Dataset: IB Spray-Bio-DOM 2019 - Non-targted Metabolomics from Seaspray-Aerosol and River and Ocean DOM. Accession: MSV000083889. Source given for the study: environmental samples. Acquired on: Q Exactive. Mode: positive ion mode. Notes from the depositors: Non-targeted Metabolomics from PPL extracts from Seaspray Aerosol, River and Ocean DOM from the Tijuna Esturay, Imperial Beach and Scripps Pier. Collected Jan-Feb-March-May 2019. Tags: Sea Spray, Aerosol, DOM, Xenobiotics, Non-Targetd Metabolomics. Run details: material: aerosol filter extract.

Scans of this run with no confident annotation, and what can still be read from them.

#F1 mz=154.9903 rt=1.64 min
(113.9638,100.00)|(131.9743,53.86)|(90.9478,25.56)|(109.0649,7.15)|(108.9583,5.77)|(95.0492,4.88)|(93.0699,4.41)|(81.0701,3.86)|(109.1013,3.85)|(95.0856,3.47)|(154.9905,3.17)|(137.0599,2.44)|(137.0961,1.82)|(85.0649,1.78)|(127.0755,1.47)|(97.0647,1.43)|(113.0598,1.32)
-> Reads as iron adduct ion (FeC4H7N2O+).

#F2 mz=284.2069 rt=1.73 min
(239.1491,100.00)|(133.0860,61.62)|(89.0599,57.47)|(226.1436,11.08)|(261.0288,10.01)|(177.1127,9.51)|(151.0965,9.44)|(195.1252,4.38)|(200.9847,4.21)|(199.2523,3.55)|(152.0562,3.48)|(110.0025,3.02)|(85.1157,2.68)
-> [M+NH4]+ of C12H26O6; best candidate, uncertain: 3,6,9,12,15-Pentaoxaheptadecan-1-ol, CCOCCOCCOCCOCCOCCO.
Chance of each structure for C12H26O6 [M+NH4]+: 53% 3,6,9,12,15-Pentaoxaheptadecan-1-ol, CCOCCOCCOCCOCCOCCO; 47% something else

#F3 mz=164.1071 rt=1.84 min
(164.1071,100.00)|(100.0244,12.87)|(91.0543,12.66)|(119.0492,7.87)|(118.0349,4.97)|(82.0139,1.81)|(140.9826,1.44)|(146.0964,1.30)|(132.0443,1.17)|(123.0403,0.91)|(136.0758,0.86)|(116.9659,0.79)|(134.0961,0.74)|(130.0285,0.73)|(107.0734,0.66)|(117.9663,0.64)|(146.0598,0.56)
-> Likely formula C10H13NO ([M+H]+, ion C10H14NO+).

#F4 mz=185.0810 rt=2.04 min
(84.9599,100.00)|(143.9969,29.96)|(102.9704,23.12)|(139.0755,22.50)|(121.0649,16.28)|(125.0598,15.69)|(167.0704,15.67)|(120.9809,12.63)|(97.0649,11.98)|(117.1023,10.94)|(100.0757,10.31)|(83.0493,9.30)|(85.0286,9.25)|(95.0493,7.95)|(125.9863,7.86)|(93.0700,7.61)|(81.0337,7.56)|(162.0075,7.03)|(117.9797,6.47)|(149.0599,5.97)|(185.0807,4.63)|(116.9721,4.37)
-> Ion formula C9H13O4+; adduct and structure open. Some main peaks are unassigned, so the spectrum may be mixed.

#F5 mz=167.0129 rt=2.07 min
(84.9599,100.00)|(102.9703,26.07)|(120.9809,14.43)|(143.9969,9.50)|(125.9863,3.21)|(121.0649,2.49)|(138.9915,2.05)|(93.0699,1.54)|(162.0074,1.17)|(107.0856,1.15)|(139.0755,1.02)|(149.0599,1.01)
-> Likely inorganic or metal-containing ion.

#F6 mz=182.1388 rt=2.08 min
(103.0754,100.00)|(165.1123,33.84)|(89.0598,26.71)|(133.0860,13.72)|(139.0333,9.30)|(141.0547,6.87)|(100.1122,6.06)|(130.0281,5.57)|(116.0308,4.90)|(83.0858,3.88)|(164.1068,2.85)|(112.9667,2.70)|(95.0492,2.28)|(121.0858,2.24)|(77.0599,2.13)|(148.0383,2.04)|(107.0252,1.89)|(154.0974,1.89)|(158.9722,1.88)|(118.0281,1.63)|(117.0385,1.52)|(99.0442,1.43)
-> Likely Triethylene glycol monomethyl ether, COCCOCCOCCO (C7H16O4, [M+NH4]+). Likely class: Organooxygen compounds.
Chance of each structure for C7H16O4 [M+NH4]+: 78% Triethylene glycol monomethyl ether, COCCOCCOCCO; 22% something else

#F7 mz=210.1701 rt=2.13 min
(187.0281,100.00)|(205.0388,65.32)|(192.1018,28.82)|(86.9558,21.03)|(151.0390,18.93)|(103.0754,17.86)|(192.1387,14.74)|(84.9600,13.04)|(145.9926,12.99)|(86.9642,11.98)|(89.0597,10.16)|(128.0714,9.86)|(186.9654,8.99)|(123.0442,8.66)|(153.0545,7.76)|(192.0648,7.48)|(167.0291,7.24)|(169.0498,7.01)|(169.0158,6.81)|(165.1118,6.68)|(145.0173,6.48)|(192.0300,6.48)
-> Ion formula C9H24NO4+; adduct and structure open. This scan alone may not settle the call. Some main peaks are unassigned, so the spectrum may be mixed.

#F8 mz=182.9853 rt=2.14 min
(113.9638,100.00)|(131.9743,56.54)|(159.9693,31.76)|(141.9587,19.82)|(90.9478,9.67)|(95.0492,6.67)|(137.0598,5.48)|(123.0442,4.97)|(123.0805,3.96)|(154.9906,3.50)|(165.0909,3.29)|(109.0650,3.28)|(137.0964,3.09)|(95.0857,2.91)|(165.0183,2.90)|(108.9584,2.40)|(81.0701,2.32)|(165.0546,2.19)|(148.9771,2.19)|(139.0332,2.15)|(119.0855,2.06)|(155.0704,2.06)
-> Likely inorganic or metal-containing ion. This scan alone may not settle the call.
